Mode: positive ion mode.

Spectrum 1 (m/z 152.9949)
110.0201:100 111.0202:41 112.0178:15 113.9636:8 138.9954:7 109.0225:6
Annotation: Likely inorganic or metal-containing ion. This scan alone may not settle the call.

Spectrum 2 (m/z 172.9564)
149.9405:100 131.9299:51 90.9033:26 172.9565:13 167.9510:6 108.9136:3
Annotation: Likely inorganic or metal-containing ion.

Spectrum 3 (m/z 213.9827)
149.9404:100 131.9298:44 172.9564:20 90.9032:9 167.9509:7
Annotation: Likely inorganic or metal-containing ion.

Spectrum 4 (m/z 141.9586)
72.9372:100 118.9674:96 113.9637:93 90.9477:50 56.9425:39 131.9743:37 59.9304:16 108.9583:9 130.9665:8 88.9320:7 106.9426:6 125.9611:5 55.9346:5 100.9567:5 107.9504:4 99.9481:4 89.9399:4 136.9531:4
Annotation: Likely inorganic or metal-containing ion.

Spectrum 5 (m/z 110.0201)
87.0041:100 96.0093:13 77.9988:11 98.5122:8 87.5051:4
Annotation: Likely magnesium adduct ion: MgC2H4N3O+.

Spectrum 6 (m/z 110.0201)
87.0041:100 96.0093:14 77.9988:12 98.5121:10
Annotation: Likely magnesium adduct ion: MgC2H4N3O+.

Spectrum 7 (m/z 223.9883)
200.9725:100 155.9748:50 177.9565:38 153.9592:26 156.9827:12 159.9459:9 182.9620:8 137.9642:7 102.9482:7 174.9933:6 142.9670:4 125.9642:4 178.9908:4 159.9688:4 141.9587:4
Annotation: Likely inorganic or metal-containing ion.

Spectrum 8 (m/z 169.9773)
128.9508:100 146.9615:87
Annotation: Likely inorganic or metal-containing ion. This scan alone may not settle the call.

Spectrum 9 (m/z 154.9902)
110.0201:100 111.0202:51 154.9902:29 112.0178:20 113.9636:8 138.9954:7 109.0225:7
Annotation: Likely inorganic or metal-containing ion. This scan alone may not settle the call.

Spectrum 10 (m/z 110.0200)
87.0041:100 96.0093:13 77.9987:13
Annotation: Likely magnesium adduct ion: MgC2H4N3O+. This scan alone may not settle the call.

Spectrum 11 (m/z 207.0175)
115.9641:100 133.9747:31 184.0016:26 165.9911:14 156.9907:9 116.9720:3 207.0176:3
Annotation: Likely inorganic or metal-containing ion. This scan alone may not settle the call.

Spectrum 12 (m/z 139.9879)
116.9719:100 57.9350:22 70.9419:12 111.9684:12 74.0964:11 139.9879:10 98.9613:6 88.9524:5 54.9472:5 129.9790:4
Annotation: Likely inorganic or metal-containing ion.

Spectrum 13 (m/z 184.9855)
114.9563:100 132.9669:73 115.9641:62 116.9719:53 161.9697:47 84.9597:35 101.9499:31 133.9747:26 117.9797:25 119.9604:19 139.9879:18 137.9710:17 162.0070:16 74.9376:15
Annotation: Likely inorganic or metal-containing ion.

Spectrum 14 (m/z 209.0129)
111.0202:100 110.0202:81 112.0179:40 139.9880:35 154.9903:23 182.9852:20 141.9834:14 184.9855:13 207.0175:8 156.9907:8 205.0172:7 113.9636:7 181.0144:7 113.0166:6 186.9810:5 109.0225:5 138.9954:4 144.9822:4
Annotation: Likely inorganic or metal-containing ion. This scan alone may not settle the call.

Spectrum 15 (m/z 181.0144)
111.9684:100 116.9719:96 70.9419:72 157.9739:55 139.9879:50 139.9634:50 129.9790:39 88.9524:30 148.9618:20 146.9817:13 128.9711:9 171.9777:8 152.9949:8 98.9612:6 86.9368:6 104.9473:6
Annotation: Likely inorganic or metal-containing ion.

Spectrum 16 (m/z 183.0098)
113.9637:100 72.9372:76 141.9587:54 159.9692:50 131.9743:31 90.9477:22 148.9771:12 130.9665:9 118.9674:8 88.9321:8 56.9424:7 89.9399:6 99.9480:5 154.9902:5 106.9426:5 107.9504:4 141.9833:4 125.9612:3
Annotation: Likely inorganic or metal-containing ion.

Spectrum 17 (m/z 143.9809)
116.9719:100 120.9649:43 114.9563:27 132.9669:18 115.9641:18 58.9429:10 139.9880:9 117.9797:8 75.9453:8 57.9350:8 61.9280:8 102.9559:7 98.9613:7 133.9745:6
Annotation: Likely inorganic or metal-containing ion.

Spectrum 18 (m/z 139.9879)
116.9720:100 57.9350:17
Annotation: Likely inorganic or metal-containing ion. This scan alone may not settle the call.

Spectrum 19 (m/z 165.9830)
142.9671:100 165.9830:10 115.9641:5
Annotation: Likely inorganic or metal-containing ion. This scan alone may not settle the call.

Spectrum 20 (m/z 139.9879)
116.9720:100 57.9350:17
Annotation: Likely inorganic or metal-containing ion. This scan alone may not settle the call.

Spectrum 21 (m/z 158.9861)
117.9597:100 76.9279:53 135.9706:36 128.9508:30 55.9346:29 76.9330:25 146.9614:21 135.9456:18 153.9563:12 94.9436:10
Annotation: Likely inorganic or metal-containing ion.

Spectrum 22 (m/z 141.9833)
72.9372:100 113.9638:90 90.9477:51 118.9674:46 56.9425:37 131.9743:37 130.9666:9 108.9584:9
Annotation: Likely inorganic or metal-containing ion.

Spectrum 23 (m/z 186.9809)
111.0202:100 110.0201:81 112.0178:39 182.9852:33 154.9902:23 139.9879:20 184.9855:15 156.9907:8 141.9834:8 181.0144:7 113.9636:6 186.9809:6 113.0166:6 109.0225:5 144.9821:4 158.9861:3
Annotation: Likely inorganic or metal-containing ion. This scan alone may not settle the call.

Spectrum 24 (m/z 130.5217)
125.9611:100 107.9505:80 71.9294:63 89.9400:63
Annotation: Likely inorganic or metal-containing ion.

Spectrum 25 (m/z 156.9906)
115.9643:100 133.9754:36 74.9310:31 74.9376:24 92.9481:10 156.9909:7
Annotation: Likely inorganic or metal-containing ion.
